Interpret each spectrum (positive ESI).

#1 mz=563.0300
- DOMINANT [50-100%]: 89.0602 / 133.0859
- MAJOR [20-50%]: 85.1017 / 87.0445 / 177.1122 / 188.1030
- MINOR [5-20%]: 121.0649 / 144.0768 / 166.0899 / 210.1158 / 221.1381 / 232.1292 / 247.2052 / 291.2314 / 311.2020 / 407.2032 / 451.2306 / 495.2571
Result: By mass alone: 144.0768 C5H10N3O2+, 133.0859 C6H13O3+, 121.0649 C8H9O+, 89.0602 C4H9O2+, 87.0445 C4H7O2+, 85.1017 C6H13+. Often a marker: 133.0859 (polyethylene glycol unit), 89.0602 (polyethylene glycol unit); isomers are possible. No formula scored well. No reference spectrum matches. Eluted at 6.8 min.

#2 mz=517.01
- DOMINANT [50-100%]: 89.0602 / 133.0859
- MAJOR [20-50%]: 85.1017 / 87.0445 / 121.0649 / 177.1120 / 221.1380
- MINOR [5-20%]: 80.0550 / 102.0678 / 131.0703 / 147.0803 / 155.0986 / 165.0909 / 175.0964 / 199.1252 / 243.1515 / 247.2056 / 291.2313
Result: By mass alone: 133.0859 C6H13O3+, 131.0703 C6H11O3+, 121.0649 C8H9O+, 89.0602 C4H9O2+, 87.0445 C4H7O2+, 85.1017 C6H13+. Often a marker: 133.0859 (polyethylene glycol unit), 89.0602 (polyethylene glycol unit); isomers are possible. No formula scored well. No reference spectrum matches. Eluted at 7.0 min.

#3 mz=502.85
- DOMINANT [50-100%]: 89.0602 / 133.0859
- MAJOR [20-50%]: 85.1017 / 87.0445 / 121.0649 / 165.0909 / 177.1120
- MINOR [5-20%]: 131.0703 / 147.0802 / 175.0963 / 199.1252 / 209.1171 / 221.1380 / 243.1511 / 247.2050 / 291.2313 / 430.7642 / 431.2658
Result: By mass alone: 133.0859 C6H13O3+, 131.0703 C6H11O3+, 121.0649 C8H9O+, 89.0602 C4H9O2+, 87.0445 C4H7O2+, 85.1017 C6H13+. Often a marker: 133.0859 (polyethylene glycol unit), 89.0602 (polyethylene glycol unit); isomers are possible. No formula scored well. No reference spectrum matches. Eluted at 7.0 min.

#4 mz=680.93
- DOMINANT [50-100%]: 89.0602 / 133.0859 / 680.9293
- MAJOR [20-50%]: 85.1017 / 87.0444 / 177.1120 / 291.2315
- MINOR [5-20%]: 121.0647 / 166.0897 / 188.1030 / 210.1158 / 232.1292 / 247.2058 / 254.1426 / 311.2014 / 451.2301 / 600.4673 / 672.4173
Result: By mass alone: 133.0859 C6H13O3+, 121.0647 C8H9O+, 89.0602 C4H9O2+, 87.0444 C4H7O2+, 85.1017 C6H13+. Often a marker: 133.0859 (polyethylene glycol unit), 89.0602 (polyethylene glycol unit); isomers are possible. No formula scored well. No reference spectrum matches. Eluted at 7.0 min.

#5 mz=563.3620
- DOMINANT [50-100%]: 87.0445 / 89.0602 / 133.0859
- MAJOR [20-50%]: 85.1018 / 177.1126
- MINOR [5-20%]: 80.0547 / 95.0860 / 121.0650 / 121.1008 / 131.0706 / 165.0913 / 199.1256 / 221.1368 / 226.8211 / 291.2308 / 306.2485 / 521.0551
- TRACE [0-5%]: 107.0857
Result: By mass alone: 133.0859 C6H13O3+, 131.0706 C6H11O3+, 121.1008 C9H13+, 121.0650 C8H9O+, 95.0860 C7H11+, 89.0602 C4H9O2+, 87.0445 C4H7O2+, 85.1018 C6H13+. Often a marker: 133.0859 (polyethylene glycol unit), 89.0602 (polyethylene glycol unit); isomers are possible. No formula scored well. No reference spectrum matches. Eluted at 7.1 min.

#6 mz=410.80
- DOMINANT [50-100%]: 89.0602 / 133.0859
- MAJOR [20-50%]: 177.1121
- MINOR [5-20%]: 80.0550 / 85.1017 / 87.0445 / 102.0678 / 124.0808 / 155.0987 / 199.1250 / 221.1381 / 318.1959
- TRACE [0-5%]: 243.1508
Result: By mass alone: 133.0859 C6H13O3+, 89.0602 C4H9O2+, 87.0445 C4H7O2+, 85.1017 C6H13+. Often a marker: 133.0859 (polyethylene glycol unit), 89.0602 (polyethylene glycol unit); isomers are possible. No formula scored well. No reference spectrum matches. Eluted at 7.2 min.

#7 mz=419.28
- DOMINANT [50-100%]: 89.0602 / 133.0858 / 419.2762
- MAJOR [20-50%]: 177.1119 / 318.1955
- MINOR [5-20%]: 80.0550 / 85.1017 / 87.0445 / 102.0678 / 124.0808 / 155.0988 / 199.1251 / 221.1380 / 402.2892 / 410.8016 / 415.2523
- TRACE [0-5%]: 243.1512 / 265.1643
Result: By mass alone: 133.0858 C6H13O3+, 89.0602 C4H9O2+, 87.0445 C4H7O2+, 85.1017 C6H13+. Often a marker: 133.0858 (polyethylene glycol unit), 89.0602 (polyethylene glycol unit); isomers are possible. No formula scored well. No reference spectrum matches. Eluted at 7.2 min.

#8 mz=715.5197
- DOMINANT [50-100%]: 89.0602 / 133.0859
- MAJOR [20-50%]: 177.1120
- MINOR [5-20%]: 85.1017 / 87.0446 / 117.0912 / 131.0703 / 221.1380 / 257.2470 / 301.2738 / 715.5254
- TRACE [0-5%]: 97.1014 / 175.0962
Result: By mass alone: 133.0859 C6H13O3+, 131.0703 C6H11O3+, 117.0912 C6H13O2+, 89.0602 C4H9O2+, 87.0446 C4H7O2+, 85.1017 C6H13+. Often a marker: 133.0859 (polyethylene glycol unit), 89.0602 (polyethylene glycol unit); isomers are possible. No formula scored well. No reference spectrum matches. Eluted at 7.3 min.

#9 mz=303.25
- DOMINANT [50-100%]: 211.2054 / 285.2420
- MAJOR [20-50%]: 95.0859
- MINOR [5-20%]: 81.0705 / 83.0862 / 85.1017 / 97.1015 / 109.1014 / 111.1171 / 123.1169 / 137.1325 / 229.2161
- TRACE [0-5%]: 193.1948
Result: By mass alone: 97.1015 C7H13+, 95.0859 C7H11+, 85.1017 C6H13+, 83.0862 C6H11+, 81.0705 C6H9+. No formula scored well. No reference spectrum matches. Eluted at 7.3 min.

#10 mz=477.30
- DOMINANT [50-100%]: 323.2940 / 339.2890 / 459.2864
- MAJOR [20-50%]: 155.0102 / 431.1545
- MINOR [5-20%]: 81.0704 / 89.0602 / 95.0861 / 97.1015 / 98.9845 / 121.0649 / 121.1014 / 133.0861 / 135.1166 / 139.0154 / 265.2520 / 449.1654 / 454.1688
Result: By mass alone: 135.1166 C10H15+, 133.0861 C6H13O3+, 121.1014 C9H13+, 121.0649 C8H9O+, 97.1015 C7H13+, 95.0861 C7H11+, 89.0602 C4H9O2+, 81.0704 C6H9+. No formula scored well. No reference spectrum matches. Eluted at 7.3 min.

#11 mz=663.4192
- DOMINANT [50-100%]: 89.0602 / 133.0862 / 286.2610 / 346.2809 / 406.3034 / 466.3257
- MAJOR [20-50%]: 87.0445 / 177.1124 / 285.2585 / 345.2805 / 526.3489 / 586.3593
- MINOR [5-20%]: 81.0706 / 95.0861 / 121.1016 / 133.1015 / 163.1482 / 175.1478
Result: By mass alone: 163.1482 C12H19+, 133.1015 C10H13+, 133.0862 C6H13O3+, 121.1016 C9H13+, 95.0861 C7H11+, 89.0602 C4H9O2+, 87.0445 C4H7O2+, 81.0706 C6H9+. Often a marker: 133.0862 (polyethylene glycol unit), 89.0602 (polyethylene glycol unit); isomers are possible. No formula scored well. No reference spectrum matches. Eluted at 7.3 min.

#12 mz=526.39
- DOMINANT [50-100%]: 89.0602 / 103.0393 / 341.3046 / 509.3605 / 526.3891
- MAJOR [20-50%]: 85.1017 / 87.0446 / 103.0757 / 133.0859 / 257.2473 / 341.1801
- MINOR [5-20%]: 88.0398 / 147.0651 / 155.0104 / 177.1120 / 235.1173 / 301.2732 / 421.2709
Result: By mass alone: 133.0859 C6H13O3+, 103.0757 C5H11O2+, 103.0393 C4H7O3+, 89.0602 C4H9O2+, 88.0398 C3H6NO2+, 87.0446 C4H7O2+, 85.1017 C6H13+. Often a marker: 133.0859 (polyethylene glycol unit), 89.0602 (polyethylene glycol unit); isomers are possible. No formula scored well. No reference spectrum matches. Eluted at 7.4 min.

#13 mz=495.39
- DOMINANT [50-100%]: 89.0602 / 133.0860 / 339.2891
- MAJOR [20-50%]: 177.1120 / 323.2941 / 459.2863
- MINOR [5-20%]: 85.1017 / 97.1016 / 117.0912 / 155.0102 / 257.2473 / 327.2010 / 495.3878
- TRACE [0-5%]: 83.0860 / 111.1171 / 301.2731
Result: By mass alone: 133.0860 C6H13O3+, 117.0912 C6H13O2+, 97.1016 C7H13+, 89.0602 C4H9O2+, 85.1017 C6H13+. Often a marker: 133.0860 (polyethylene glycol unit), 89.0602 (polyethylene glycol unit); isomers are possible. No formula scored well. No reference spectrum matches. Eluted at 7.4 min.

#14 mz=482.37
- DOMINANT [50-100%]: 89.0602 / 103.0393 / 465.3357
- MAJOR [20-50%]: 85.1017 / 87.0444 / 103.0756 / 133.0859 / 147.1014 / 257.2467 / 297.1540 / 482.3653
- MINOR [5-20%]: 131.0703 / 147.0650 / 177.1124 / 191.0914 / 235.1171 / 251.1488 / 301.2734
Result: By mass alone: 147.1014 C7H15O3+, 133.0859 C6H13O3+, 131.0703 C6H11O3+, 103.0756 C5H11O2+, 103.0393 C4H7O3+, 89.0602 C4H9O2+, 87.0444 C4H7O2+, 85.1017 C6H13+. Often a marker: 133.0859 (polyethylene glycol unit), 89.0602 (polyethylene glycol unit); isomers are possible. No formula scored well. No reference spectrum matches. Eluted at 7.4 min.

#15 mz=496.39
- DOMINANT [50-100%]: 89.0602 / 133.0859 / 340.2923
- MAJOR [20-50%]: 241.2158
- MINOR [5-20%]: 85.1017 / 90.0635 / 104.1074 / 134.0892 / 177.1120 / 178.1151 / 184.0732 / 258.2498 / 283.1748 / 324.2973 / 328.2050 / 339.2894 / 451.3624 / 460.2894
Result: Tentative composition C26H55O8+. What was isolated is the M+1 isotope of that ion. (p = 0.66). Eluted at 7.4 min.

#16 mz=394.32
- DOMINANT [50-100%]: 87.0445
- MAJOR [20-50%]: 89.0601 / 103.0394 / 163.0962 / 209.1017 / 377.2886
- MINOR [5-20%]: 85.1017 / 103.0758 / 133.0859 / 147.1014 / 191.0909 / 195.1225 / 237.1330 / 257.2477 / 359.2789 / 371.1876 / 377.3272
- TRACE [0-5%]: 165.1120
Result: By mass alone: 147.1014 C7H15O3+, 133.0859 C6H13O3+, 103.0758 C5H11O2+, 103.0394 C4H7O3+, 89.0601 C4H9O2+, 87.0445 C4H7O2+, 85.1017 C6H13+. Often a marker: 89.0601 (polyethylene glycol unit); isomers are possible. No formula scored well. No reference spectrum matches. Eluted at 7.4 min.

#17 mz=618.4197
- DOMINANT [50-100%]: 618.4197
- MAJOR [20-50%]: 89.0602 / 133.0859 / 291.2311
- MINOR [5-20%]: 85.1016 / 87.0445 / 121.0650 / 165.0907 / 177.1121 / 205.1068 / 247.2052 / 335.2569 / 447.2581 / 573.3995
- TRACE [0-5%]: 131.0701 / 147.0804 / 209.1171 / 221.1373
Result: By mass alone: 133.0859 C6H13O3+, 131.0701 C6H11O3+, 121.0650 C8H9O+, 89.0602 C4H9O2+, 87.0445 C4H7O2+, 85.1016 C6H13+. Often a marker: 133.0859 (polyethylene glycol unit), 89.0602 (polyethylene glycol unit); isomers are possible. No formula scored well. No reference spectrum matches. Eluted at 7.6 min.

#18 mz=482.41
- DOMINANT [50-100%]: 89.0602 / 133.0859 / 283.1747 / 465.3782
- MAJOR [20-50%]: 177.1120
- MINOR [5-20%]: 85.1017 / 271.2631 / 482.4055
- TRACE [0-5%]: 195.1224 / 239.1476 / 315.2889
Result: By mass alone: 133.0859 C6H13O3+, 89.0602 C4H9O2+, 85.1017 C6H13+. Often a marker: 133.0859 (polyethylene glycol unit), 89.0602 (polyethylene glycol unit); isomers are possible. No formula scored well. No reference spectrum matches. Eluted at 7.7 min.

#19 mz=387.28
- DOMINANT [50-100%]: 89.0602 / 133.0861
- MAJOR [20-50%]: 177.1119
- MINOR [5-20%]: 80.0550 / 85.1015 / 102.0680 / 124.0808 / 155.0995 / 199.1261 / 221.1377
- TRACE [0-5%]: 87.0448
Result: By mass alone: 133.0861 C6H13O3+, 89.0602 C4H9O2+, 85.1015 C6H13+. Often a marker: 133.0861 (polyethylene glycol unit), 89.0602 (polyethylene glycol unit); isomers are possible. No formula scored well. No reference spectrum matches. Eluted at 7.7 min.

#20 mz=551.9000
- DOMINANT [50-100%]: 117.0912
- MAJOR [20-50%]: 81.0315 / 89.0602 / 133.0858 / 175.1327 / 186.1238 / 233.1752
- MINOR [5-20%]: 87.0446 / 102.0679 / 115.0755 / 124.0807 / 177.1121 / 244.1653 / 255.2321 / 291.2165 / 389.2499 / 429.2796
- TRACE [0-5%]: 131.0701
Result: By mass alone: 133.0858 C6H13O3+, 117.0912 C6H13O2+, 115.0755 C6H11O2+, 89.0602 C4H9O2+, 87.0446 C4H7O2+. Often a marker: 133.0858 (polyethylene glycol unit), 89.0602 (polyethylene glycol unit); isomers are possible. No formula scored well. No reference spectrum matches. Eluted at 7.7 min.

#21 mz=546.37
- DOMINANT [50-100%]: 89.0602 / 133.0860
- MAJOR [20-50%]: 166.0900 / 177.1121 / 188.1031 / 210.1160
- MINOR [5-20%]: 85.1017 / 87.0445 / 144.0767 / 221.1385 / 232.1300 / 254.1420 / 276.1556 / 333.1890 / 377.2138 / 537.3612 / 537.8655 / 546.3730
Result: By mass alone: 144.0767 C5H10N3O2+, 133.0860 C6H13O3+, 89.0602 C4H9O2+, 87.0445 C4H7O2+, 85.1017 C6H13+. Often a marker: 133.0860 (polyethylene glycol unit), 89.0602 (polyethylene glycol unit); isomers are possible. No formula scored well. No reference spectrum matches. Eluted at 7.8 min.

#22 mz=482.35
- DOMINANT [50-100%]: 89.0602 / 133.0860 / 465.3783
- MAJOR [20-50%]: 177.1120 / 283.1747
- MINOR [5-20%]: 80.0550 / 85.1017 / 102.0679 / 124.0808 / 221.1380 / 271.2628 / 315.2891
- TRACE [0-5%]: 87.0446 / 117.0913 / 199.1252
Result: By mass alone: 133.0860 C6H13O3+, 89.0602 C4H9O2+, 85.1017 C6H13+. Often a marker: 133.0860 (polyethylene glycol unit), 89.0602 (polyethylene glycol unit); isomers are possible. No formula scored well. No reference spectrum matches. Eluted at 7.8 min.

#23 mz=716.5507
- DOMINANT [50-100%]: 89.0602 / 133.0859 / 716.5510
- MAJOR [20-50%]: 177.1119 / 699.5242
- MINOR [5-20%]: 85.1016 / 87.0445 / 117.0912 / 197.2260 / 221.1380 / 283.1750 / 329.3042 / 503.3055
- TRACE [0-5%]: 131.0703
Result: By mass alone: 133.0859 C6H13O3+, 117.0912 C6H13O2+, 89.0602 C4H9O2+, 87.0445 C4H7O2+, 85.1016 C6H13+. Often a marker: 133.0859 (polyethylene glycol unit), 89.0602 (polyethylene glycol unit); isomers are possible. No formula scored well. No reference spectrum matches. Eluted at 7.9 min.

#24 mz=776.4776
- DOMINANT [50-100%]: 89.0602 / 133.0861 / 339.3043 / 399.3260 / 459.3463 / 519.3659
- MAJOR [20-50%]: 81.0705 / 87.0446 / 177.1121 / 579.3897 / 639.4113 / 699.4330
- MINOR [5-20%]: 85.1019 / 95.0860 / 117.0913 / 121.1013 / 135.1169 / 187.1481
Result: By mass alone: 135.1169 C10H15+, 133.0861 C6H13O3+, 121.1013 C9H13+, 117.0913 C6H13O2+, 95.0860 C7H11+, 89.0602 C4H9O2+, 87.0446 C4H7O2+, 85.1019 C6H13+, 81.0705 C6H9+. Often a marker: 133.0861 (polyethylene glycol unit), 89.0602 (polyethylene glycol unit); isomers are possible. No formula scored well. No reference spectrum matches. Eluted at 8.0 min.

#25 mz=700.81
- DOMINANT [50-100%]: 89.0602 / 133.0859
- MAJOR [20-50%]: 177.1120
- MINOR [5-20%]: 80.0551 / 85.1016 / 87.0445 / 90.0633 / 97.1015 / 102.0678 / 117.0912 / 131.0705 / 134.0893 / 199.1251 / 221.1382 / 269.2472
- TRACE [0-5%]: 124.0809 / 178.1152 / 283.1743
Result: By mass alone: 133.0859 C6H13O3+, 131.0705 C6H11O3+, 117.0912 C6H13O2+, 97.1015 C7H13+, 89.0602 C4H9O2+, 87.0445 C4H7O2+, 85.1016 C6H13+. Often a marker: 133.0859 (polyethylene glycol unit), 89.0602 (polyethylene glycol unit); isomers are possible. No formula scored well. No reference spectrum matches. Eluted at 8.0 min.

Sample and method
Source: Homo sapiens
MS platform: Q Exactive
This injection: material: feces; method: Q Exactive
Data set: AMG SeedGrant
Keywords: fecal, American gut, uk gut
Accession: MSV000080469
